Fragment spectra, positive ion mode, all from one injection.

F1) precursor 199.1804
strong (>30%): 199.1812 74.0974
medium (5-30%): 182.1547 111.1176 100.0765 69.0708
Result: Small ions: 111.1176 C8H15+, 100.0765 C5H10NO+. RT 3.3 min.

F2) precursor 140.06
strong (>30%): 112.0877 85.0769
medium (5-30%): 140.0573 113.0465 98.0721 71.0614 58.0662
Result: Not annotated. RT 3.5 min.

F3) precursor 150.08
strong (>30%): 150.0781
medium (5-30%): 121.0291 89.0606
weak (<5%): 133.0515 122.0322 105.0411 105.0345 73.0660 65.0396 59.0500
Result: Small ions: 133.0515 C6H5N4+. RT 3.8 min.

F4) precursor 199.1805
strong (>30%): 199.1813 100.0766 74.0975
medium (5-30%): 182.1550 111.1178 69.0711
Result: Small ions: 111.1178 C8H15+, 100.0766 C5H10NO+. RT 3.9 min.

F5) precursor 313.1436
strong (>30%): 149.0239 91.0551
medium (5-30%): 272.9706 205.0869
weak (<5%): 150.0273 92.0585
Result: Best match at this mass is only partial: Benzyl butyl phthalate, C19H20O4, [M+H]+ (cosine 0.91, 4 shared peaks). Small ions: 91.0551 C7H7+. Possible markers: 91.0551 (benzyl or tropylium). RT 4.1 min.

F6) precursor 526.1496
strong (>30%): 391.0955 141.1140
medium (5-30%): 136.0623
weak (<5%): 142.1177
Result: Small ions: 141.1140 C6H13N4+, 136.0623 C5H6N5+. Possible markers: 136.0623 (protonated adenine). RT 4.1 min.

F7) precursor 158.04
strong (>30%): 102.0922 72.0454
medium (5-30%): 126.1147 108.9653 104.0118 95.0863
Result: Not annotated. RT 4.2 min.

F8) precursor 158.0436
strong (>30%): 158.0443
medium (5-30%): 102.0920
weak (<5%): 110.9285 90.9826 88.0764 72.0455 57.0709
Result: No confident match or formula. RT 4.4 min.

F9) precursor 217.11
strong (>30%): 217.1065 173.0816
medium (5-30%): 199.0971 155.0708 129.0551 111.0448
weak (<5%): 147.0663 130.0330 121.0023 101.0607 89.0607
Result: Small ions: 89.0607 C4H9O2+. RT 4.4 min.

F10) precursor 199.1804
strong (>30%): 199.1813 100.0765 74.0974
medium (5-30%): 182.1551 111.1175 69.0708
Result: Small ions: 111.1175 C8H15+, 100.0765 C5H10NO+. RT 4.7 min.

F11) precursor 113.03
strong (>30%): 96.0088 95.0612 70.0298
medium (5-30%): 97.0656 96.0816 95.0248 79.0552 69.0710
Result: Unknown. RT 4.8 min.

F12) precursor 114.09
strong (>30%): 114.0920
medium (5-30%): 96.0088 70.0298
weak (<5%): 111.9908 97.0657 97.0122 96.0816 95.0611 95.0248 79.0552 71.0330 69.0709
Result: Unassigned. RT 4.8 min.

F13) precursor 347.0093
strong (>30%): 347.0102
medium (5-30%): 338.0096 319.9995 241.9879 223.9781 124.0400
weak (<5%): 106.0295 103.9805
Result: Small ions: 124.0400 C6H6NO2+. RT 6.0 min.

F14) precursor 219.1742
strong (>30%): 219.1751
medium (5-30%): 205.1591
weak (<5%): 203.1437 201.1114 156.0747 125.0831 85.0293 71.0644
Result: No annotation. RT 6.0 min.

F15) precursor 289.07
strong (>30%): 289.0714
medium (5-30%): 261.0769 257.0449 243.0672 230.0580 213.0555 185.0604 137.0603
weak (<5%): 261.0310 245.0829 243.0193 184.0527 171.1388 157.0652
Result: Not annotated. RT 6.3 min.

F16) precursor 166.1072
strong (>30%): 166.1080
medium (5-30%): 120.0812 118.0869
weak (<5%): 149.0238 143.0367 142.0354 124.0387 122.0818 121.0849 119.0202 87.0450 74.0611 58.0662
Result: Small ions: 122.0818 C4H12NO3+, 118.0869 C5H12NO2+. RT 6.6 min.

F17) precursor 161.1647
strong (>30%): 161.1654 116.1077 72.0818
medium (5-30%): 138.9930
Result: Small ions: 116.1077 C6H14NO+. RT 6.9 min.

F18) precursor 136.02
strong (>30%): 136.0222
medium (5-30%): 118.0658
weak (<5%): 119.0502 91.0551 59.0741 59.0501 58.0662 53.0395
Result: Unknown. RT 6.9 min.

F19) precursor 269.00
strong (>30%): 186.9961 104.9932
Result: Reads as salt cluster ion (C6H9O6Na4+). RT 7.1 min.

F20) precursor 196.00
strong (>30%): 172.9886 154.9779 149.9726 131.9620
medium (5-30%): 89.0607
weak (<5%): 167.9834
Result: Likely inorganic or metal-containing ion. RT 7.1 min.

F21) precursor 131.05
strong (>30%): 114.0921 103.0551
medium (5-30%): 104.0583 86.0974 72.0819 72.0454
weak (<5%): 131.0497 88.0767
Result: Small ions: 103.0551 C8H7+. RT 7.3 min.

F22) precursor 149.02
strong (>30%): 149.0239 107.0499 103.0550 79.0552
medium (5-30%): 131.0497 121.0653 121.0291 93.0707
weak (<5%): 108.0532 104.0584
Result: No confident match or formula. RT 7.4 min.

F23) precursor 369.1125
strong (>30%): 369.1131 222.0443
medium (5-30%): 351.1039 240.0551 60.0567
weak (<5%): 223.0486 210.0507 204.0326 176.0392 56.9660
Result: Not annotated. RT 7.4 min.

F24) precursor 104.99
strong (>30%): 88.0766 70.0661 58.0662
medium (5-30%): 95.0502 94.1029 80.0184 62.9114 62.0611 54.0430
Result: Unassigned. RT 7.4 min.

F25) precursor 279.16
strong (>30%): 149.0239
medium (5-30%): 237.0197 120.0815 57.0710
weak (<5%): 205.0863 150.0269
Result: Small ions: 120.0815 C8H10N+. RT 7.5 min.

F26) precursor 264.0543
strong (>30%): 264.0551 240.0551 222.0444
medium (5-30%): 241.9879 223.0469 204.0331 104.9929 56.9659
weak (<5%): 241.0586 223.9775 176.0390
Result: Reads as calcium adduct ion (CaC11H14NO4+). RT 7.5 min.

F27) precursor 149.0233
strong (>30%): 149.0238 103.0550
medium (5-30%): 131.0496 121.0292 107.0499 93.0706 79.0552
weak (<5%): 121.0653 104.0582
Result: No confident match or formula. RT 7.5 min.

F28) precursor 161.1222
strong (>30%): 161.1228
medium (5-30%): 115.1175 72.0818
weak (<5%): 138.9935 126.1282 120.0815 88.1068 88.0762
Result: Small ions: 120.0815 C8H10N+. RT 7.6 min.

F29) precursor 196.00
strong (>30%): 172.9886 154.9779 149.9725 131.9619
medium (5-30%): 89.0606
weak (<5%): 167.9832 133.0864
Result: Likely inorganic or metal-containing ion. RT 7.7 min.

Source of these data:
Acquired on: Q Exactive
Preparation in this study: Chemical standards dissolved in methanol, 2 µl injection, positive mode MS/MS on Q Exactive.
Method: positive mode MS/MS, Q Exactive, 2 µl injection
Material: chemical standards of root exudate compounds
Run type: standard
Extract: methanol
Title: Library of exudate compounds
